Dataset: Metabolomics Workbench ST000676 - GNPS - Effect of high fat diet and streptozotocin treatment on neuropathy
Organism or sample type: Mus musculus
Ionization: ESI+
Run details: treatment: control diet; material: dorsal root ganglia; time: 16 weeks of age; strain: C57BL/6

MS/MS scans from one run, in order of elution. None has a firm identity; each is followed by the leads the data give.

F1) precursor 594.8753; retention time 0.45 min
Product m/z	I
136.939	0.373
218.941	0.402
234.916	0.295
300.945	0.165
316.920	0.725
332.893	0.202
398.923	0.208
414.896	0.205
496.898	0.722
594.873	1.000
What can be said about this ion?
Likely inorganic or metal-containing ion. Confidence 0.80.

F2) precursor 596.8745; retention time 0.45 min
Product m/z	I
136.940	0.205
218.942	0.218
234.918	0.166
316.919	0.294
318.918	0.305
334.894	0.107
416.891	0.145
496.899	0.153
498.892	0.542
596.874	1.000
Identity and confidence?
Likely inorganic or metal-containing ion. Confidence 0.80.

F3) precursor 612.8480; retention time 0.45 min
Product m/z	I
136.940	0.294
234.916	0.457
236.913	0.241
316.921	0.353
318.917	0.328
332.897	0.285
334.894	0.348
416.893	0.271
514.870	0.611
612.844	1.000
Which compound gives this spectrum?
Likely inorganic or metal-containing ion. Confidence 0.80.

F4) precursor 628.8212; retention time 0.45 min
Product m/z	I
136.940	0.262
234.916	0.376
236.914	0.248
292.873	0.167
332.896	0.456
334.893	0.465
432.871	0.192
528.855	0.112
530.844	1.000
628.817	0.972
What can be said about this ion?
Likely inorganic or metal-containing ion. Confidence 0.80.

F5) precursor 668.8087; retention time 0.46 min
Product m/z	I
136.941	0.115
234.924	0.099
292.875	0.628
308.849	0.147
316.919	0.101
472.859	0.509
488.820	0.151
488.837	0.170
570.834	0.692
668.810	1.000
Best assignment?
Likely inorganic or metal-containing ion. Confidence 0.80.

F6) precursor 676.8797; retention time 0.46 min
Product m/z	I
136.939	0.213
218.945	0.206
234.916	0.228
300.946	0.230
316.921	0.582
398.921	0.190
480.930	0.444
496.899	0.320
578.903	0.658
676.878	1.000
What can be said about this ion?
Likely inorganic or metal-containing ion. Confidence 0.80.

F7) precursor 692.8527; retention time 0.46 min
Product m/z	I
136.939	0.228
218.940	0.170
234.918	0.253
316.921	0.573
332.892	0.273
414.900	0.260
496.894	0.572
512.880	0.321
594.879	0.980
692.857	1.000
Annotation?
Likely inorganic or metal-containing ion. Confidence 0.80.

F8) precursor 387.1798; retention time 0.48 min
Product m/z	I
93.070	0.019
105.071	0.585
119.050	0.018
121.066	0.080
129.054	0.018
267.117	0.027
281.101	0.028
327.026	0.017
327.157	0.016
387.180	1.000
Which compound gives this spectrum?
Tentatively Cc1ccc(C2OC3COC(c4ccc(C)cc4)OC3C(C(O)CO)O2)cc1 (C22H26O6, [M+H]+). Confidence 0.55.
Candidates for C22H26O6 [M+H]+, with the chance of each: Cc1ccc(C2OC3COC(c4ccc(C)cc4)OC3C(C(O)CO)O2)cc1: 0.55; Cc1ccccc1C1(C)OC2COC(c3ccccc3)OC2C(C(O)CO)O1: 0.04; Cc1ccc(C2OCC(C3OC(c4ccc(C)cc4)OC3C(O)CO)O2)cc1: 0.04; Cc1cccc(C2OC3COC(c4cccc(C)c4)OC3C(C(O)CO)O2)c1: 0.03; not listed: 0.34
Peaks: 387.180 C22H27O6+ precursor; 281.101 C14H17O6+; 267.117 C21H15+; 121.066 C8H9O+; 105.071 C8H9+

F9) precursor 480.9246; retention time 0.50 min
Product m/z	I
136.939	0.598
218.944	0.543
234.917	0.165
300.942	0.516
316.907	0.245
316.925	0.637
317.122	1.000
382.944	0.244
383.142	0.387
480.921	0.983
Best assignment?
Likely inorganic or metal-containing ion. This scan alone may not settle the call. Confidence 0.75.

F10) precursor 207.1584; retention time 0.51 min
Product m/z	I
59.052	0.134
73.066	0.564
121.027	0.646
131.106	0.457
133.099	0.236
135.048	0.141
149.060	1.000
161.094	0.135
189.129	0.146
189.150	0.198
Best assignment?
Small ions: 73.066 C4H9O+.

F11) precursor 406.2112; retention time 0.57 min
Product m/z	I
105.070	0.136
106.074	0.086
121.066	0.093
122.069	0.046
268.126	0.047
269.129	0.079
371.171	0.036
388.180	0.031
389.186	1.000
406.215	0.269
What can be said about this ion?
Mass differences fit NH3 to 389.186. Small ions: 121.066 C8H9O+, 105.070 C8H9+.

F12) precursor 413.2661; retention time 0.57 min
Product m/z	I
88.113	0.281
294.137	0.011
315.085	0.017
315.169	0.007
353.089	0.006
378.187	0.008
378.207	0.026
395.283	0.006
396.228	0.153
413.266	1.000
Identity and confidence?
Ion formula probably C24H38NaO4+. Another ion of the same compound would help confirm this.

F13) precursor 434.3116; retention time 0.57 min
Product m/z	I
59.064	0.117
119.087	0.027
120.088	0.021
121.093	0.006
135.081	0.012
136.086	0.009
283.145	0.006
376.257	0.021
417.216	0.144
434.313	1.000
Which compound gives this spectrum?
Ion formula probably C23H40N5O3+. Another ion of the same compound would help confirm this.

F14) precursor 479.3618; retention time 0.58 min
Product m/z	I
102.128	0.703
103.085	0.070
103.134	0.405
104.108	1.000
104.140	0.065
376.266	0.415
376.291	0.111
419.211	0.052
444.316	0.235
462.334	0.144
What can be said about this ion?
Candidate ion formulas, none certain: C31H47N2O2+, score 0.79. If right, neutral C31H46N2O2, [M+H]+. Assuming C31H47N2O2+: fragments: 376.266 C26H34NO+, 104.108 C5H14NO+, 102.128 C6H16N+.

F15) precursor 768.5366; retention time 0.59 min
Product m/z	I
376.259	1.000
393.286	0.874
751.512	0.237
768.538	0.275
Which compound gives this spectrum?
Tentatively CC(C)(C)C(=O)Nc1cc(NC(=O)C(C)(C)C)cc(NC(=O)C(C)(C)C)c1 (C21H33N3O3, [2M+NH4]+). Another ion of the same compound would help confirm this. Confidence 0.59.
Peaks: 768.538 C42H70N7O6+ precursor; 751.512 C42H67N6O6+ (loss of NH3); 393.286 C21H37N4O3+; 376.259 C21H34N3O3+

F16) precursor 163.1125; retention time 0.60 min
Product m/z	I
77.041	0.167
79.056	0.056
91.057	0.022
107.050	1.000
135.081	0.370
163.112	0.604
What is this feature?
Mass differences fit C2H4 to 135.081, C4H8 to 107.050.

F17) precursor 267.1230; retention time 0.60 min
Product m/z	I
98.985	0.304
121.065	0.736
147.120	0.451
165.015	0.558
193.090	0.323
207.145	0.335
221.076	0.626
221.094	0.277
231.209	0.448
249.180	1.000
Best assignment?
No confident match or formula.

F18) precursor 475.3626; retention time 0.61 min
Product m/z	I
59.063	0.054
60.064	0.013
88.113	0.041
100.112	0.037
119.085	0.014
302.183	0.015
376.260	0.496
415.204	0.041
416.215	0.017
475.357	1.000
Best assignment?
Candidate ion formulas, none certain: C26H51O7+, score 0.11. Small ions: 100.112 C6H14N+.

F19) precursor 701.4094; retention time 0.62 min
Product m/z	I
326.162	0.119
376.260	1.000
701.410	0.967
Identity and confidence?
Not annotated.

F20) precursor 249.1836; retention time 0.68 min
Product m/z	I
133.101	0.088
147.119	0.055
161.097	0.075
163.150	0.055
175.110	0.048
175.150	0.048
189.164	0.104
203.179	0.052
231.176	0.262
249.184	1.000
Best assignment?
Ion formula probably C16H25O2+. This scan alone may not settle the call.

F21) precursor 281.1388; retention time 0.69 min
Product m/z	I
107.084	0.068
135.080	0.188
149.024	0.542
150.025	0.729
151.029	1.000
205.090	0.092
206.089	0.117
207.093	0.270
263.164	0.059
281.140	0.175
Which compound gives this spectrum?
The ion is C15H21O5+. This scan alone may not settle the call.

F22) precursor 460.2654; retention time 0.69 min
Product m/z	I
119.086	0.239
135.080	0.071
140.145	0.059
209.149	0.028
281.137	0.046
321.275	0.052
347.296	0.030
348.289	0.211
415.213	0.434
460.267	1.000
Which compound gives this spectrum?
Small ions: 140.145 C9H18N+, 119.086 C9H11+.

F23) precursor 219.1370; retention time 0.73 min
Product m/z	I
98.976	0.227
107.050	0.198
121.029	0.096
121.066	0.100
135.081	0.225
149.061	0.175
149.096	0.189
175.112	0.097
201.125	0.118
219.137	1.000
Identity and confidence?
Ion formula probably C14H19O2+. This scan alone may not settle the call.

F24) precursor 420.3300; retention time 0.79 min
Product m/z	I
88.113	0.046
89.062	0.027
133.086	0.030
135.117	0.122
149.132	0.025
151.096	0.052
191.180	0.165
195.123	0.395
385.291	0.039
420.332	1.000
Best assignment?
Ion C22H46NO6+, likely [M+NH4]+ of C22H42O6; structure open. Confidence 0.82.
Peaks: 420.332 C22H46NO6+ precursor; 195.123 C8H19O5+; 191.180 C14H23+; 151.096 C6H15O4+; 149.132 C11H17+; 135.117 C10H15+

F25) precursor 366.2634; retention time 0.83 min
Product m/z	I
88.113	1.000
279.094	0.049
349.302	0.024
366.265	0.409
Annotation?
Ion formula probably C21H36NO4+. Confidence 0.85.
Peaks: 366.265 C21H36NO4+ precursor; 88.113 C5H14N+

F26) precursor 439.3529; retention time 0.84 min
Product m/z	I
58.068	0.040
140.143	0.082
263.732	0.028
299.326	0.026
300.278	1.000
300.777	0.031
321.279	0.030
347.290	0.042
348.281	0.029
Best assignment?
Candidate ion formulas, none certain: C25H47N2O4+, score 0.10. Small ions: 140.143 C9H18N+.

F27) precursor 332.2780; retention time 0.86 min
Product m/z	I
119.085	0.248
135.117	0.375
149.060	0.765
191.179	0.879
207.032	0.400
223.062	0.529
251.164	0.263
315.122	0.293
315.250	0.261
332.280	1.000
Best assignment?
Ion formula probably C18H38NO4+. This scan alone may not settle the call.

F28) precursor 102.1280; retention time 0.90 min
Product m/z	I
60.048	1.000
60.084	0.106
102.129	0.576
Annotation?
Ion formula probably C6H16N+.

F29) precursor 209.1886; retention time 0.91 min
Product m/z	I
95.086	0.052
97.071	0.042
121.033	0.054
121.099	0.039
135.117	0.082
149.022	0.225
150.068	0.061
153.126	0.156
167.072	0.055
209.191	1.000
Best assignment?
The ion is C14H25O+. This scan alone may not settle the call.

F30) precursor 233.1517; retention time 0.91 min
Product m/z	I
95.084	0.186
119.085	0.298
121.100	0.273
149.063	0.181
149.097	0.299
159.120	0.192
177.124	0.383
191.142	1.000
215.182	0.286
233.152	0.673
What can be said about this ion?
The ion is C15H21O2+. This scan alone may not settle the call.

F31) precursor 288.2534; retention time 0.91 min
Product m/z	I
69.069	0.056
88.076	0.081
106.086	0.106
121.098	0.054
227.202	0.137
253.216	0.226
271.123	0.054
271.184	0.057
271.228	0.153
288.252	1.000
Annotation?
[M+H]+ of C16H33NO3; a weak lead is Lauryl diethanolamide, CCCCCCCCCCCC(=O)N(CCO)CCO or something close to it. Confidence 0.57.
Candidates for C16H33NO3 [M+H]+, with the chance of each: Lauryl diethanolamide, CCCCCCCCCCCC(=O)N(CCO)CCO: 0.57; not listed: 0.43
Peaks: 288.252 C16H34NO3+ precursor; 271.228 C16H31O3+ (loss of NH3); 253.216 C16H29O2+ (loss of H2O + NH3); 227.202 C14H27O2+ (loss of C2H7NO); 106.086 C4H12NO2+; 88.076 C4H10NO+; 69.069 C5H9+

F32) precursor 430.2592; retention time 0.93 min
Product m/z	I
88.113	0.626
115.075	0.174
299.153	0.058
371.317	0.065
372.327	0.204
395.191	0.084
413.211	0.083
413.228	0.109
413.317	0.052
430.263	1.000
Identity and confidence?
Small ions: 88.113 C5H14N+.

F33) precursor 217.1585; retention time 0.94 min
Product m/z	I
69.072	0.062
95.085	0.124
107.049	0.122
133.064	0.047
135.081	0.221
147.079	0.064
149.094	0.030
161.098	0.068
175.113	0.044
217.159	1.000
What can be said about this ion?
Candidate ion formulas, none certain: C15H21O+, score 0.69. Assuming C15H21O+: fragments: 135.081 C9H11O+, 107.049 C7H7O+, 95.085 C7H11+. Mass differences fit C3H6 to 175.113.

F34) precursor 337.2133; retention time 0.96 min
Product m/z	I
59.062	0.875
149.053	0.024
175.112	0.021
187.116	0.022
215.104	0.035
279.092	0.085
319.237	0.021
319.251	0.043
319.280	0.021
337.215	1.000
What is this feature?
Ion formula probably C18H34KO3+. Another ion of the same compound would help confirm this.
